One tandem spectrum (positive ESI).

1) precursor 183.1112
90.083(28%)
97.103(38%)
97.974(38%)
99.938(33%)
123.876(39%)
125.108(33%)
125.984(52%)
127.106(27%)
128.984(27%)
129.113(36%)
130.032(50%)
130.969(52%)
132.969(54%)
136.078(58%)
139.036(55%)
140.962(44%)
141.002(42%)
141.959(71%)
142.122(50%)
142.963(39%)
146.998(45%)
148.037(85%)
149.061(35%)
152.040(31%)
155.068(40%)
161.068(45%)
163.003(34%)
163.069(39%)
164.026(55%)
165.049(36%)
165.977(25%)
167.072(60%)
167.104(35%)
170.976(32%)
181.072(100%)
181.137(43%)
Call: Best ion formula, uncertain: C9H15N2O2+. May be an in-source fragment. Much of the strong signal is not assigned to this ion. Eluted at 51 s.

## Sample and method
Sample origin: Homo sapiens
Instrument: maXis
Method: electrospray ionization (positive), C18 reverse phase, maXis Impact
Material: skin swab
Clinical group: healthy
Extract: ethanol-water (1:1)
Study: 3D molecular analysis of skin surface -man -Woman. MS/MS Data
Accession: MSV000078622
